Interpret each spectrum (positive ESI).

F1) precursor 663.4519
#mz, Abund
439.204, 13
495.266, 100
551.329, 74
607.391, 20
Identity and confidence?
Likely Tris(2,4-di-tert-butylphenyl)phosphate, CC(C)(C)c1ccc(OP(=O)(Oc2ccc(C(C)(C)C)cc2C(C)(C)C)Oc2ccc(C(C)(C)C)cc2C(C)(C)C)c(C(C)(C)C)c1 or a close isomer (C42H63O4P, [M+H]+). Estimated probability 0.75. Elutes at 59.8 min.
Peak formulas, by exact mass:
- 607.391 = C38H56O4P+ loss of C4H8
- 551.329 = C34H48O4P+
- 495.266 = C30H40O4P+
- 439.204 = C26H32O4P+
Chance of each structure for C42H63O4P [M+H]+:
- Tris(2,4-di-tert-butylphenyl)phosphate, CC(C)(C)c1ccc(OP(=O)(Oc2ccc(C(C)(C)C)cc2C(C)(C)C)Oc2ccc(C(C)(C)C)cc2C(C)(C)C)c(C(C)(C)C)c1 (0.40)
- tris(3,5-ditert-butylphenyl) phosphate, CC(C)(C)c1cc(OP(=O)(Oc2cc(C(C)(C)C)cc(C(C)(C)C)c2)Oc2cc(C(C)(C)C)cc(C(C)(C)C)c2)cc(C(C)(C)C)c1 (0.04)
- none of these (0.56)

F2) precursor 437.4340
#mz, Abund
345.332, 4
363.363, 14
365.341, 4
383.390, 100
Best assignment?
Ion formula probably C29H57O2+. This ion alone may not settle the call. Estimated probability 0.62. Elutes at 59.9 min.
Peak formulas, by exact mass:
- 383.390 = C25H51O2+ loss of C4H6
- 365.341 = C24H45O2+ loss of C5H12
- 363.363 = C25H47O+ loss of C4H10O

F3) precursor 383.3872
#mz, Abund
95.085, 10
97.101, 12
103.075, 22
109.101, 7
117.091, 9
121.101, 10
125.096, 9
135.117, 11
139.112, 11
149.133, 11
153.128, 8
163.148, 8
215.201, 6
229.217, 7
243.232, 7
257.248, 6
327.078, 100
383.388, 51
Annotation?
Likely formula C25H50O2 ([M+H]+, ion C25H51O2+). Elutes at 59.9 min.

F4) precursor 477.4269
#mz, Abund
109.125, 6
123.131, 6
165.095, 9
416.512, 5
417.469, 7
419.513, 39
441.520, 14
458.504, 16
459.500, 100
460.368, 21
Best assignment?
Ion formula probably C29H58NaO3+. This ion alone may not settle the call. Elutes at 59.9 min.

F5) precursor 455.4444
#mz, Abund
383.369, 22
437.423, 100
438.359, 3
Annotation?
Ion formula probably C29H59O3+. A better scan would help confirm this. Some main peaks are unassigned, so the spectrum may be mixed. Elutes at 59.9 min.

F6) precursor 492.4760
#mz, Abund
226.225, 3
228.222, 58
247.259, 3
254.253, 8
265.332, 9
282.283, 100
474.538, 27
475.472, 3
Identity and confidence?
Ion formula C32H62NO2+; adduct and structure open. A better scan would help confirm this. Some main peaks are unassigned, so the spectrum may be mixed. Elutes at 60.0 min.

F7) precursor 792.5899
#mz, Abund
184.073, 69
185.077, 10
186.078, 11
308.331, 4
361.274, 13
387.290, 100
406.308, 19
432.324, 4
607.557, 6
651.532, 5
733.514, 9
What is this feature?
Ion formula probably C46H83NO7P+. Estimated probability 0.80. Elutes at 60.1 min.
Peak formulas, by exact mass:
- 651.532 = C36H76O7P+
- 432.324 = C23H47NO4P+
- 406.308 = C21H45NO4P+
- 387.290 = C25H39O3+
- 361.274 = C23H37O3+
- 184.073 = C5H15NO4P+

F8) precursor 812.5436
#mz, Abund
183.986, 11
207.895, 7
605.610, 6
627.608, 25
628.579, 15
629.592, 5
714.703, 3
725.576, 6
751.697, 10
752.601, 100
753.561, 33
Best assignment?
Ion formula probably C44H79NO10P+. A better scan would help confirm this. Some main peaks are unassigned, so the spectrum may be mixed. Elutes at 60.2 min.

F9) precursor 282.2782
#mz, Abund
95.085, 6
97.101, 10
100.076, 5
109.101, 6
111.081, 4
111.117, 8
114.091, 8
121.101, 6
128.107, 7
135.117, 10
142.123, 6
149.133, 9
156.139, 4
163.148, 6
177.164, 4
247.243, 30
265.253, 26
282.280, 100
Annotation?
Tentatively the lipid FA 18:1 amide (C18H35NO, [M+H]+). Estimated probability 0.61. Elutes at 60.2 min.
Peak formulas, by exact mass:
- 282.280 = precursor
- 265.253 = C18H33O+ loss of NH3
- 247.243 = C18H31+ loss of H2O + NH3
- 156.139 = C9H18NO+
- 149.133 = C11H17+
- 142.123 = C8H16NO+
- 135.117 = C10H15+
- 128.107 = C7H14NO+
- 121.101 = C9H13+
- 114.091 = C6H12NO+
- 111.117 = C8H15+
- 111.081 = C7H11O+
- 109.101 = C8H13+
- 100.076 = C5H10NO+
- 97.101 = C7H13+
- 95.085 = C7H11+

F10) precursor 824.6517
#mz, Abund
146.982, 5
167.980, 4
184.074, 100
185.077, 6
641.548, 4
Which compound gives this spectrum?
Ion formula probably C48H91NO7P+. Elutes at 60.3 min.
Peak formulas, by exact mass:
- 184.074 = C5H15NO4P+

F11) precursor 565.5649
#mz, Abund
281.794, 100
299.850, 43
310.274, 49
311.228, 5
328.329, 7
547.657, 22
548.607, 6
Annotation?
Ion formula C36H73N2O2+; adduct and structure open. A better scan would help confirm this. Some main peaks are unassigned, so the spectrum may be mixed. Elutes at 60.3 min.

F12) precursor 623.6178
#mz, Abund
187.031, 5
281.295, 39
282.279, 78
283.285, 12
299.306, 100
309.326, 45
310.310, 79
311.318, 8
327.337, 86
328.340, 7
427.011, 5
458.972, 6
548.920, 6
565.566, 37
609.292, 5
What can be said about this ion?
Ion formula probably C38H79N4O2+. A better scan would help confirm this. Estimated probability 0.70. Elutes at 60.3 min.
Peak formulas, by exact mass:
- 565.566 = C36H73N2O2+ loss of C2H6N2
- 327.337 = C20H43N2O+
- 311.318 = C18H39N4+
- 310.310 = C20H40NO+
- 309.326 = C20H41N2+
- 299.306 = C18H39N2O+
- 282.279 = C18H36NO+
- 281.295 = C18H37N2+
Chance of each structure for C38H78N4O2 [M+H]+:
- CCCCCCCCCCCCCCCC(=O)NCCNCCNCCNC(=O)CCCCCCCCCCCCCCC (0.27)
- none of these (0.73)

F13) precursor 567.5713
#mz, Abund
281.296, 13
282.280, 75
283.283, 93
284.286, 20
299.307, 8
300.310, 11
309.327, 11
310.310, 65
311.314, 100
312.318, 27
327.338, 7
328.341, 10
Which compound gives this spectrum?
Ion formula C36H73N2O2+; adduct and structure open. What was isolated is the M+2 isotope of that ion. Elutes at 60.4 min.

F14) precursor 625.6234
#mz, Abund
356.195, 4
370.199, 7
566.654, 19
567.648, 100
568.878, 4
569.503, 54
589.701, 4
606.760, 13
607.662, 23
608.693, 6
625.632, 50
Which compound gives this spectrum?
Likely inorganic or metal-containing ion. A better scan would help confirm this. Estimated probability 0.78. Elutes at 60.5 min.

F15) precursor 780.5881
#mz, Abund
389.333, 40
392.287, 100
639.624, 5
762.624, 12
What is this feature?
Ion formula probably C45H83NO7P+. Elutes at 60.5 min.

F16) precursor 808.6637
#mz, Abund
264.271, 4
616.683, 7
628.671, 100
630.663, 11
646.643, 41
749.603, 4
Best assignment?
Ion formula C48H90NO8+; adduct and structure open. A better scan would help confirm this. Elutes at 60.5 min.

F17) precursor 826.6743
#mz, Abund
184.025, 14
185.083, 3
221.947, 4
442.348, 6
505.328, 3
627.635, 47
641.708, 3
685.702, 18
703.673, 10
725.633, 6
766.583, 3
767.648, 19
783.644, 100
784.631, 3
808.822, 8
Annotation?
Ion formula probably C48H92NO9+. A better scan would help confirm this. Some main peaks are unassigned, so the spectrum may be mixed. Elutes at 60.5 min.

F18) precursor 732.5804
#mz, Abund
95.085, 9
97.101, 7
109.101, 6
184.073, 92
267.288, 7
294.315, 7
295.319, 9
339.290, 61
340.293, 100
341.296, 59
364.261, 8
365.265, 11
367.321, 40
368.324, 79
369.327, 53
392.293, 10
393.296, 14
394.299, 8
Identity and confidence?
Low-mass fragments fit 109.101 C8H13+, 97.101 C7H13+, 95.085 C7H11+. Elutes at 60.5 min.

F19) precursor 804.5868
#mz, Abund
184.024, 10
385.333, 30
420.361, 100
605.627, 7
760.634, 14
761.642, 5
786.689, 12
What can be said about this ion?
Ion formula C47H83NO7P+; adduct and structure open. Class: Glycerophospholipids. A better scan would help confirm this. Estimated probability 0.98. Elutes at 60.5 min.
Peak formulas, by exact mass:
- 420.361 = C23H51NO3P+
- 385.333 = C23H45O4+

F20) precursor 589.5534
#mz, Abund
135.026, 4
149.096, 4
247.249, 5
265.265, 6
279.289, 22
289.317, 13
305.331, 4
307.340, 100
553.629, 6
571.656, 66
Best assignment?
Ion formula C39H73O3+; adduct and structure open. A better scan would help confirm this. Elutes at 60.6 min.

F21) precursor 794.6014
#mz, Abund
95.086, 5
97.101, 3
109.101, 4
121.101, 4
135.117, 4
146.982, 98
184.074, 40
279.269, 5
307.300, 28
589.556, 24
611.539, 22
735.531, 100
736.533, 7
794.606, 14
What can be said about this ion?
Tentatively the lipid PC O-36:2 (C44H86NO7P, [M+Na]+). Estimated probability 0.66. Elutes at 60.7 min.
Peak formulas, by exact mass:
- 794.606 = precursor
- 735.531 = C41H77NaO7P+ loss of C3H9N
- 307.300 = C21H39O+
- 279.269 = C19H35O+
- 146.982 = C2H5NaO4P+
- 135.117 = C10H15+
- 121.101 = C9H13+
- 95.086 = C7H11+

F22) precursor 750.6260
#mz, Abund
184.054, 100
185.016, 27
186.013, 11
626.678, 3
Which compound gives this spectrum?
Ion formula probably C42H87NO7P+. What was isolated is the M+2 isotope of that ion. Elutes at 60.8 min.

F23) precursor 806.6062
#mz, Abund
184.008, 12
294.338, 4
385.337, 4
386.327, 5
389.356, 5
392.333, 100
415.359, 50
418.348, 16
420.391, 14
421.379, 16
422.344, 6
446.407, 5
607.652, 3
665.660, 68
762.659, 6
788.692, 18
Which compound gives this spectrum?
Ion formula C47H85NO7P+; adduct and structure open. A better scan would help confirm this. Estimated probability 0.92. Elutes at 60.9 min.
Peak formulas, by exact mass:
- 418.348 = C30H44N+
- 415.359 = C28H47O2+
- 392.333 = C28H42N+
- 386.327 = C22H44NO4+

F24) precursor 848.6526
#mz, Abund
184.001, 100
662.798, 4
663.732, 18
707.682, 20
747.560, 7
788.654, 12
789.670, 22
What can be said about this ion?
Ion formula probably C50H91NO7P+. A better scan would help confirm this. Estimated probability 0.59. Elutes at 61.0 min.
Peak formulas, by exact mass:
- 184.001 = C3H7NO6P+

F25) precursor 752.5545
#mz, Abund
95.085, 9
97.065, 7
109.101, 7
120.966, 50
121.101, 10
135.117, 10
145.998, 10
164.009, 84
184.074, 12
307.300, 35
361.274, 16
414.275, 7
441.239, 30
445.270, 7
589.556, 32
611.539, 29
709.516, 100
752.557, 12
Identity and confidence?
Ion formula probably C41H80NNaO7P+. This ion alone may not settle the call. Estimated probability 0.54. Elutes at 61.0 min.
Peak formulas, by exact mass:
- 752.557 = precursor
- 709.516 = C39H75NaO7P+ loss of C2H5N
- 611.539 = C39H72NaO3+
- 445.270 = C21H43NaO6P+
- 441.239 = C21H39NaO6P+
- 414.275 = C20H42NNaO4P+
- 361.274 = C23H37O3+
- 307.300 = C21H39O+
- 164.009 = C2H8NNaO4P+
- 145.998 = C2H6NNaO3P+
- 135.117 = C10H15+
- 121.101 = C9H13+
- 109.101 = C8H13+
- 97.065 = C6H9O+
- 95.085 = C7H11+

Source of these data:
Organism: Homo sapiens
Mass spectrometer: LTQ Orbitrap Velos
Method: lipidomics, positive mode
Material: Calu-3 2B4 cells
Treatment: MERS-CoV delta16 mutant infection
Time: 12 hours
Title: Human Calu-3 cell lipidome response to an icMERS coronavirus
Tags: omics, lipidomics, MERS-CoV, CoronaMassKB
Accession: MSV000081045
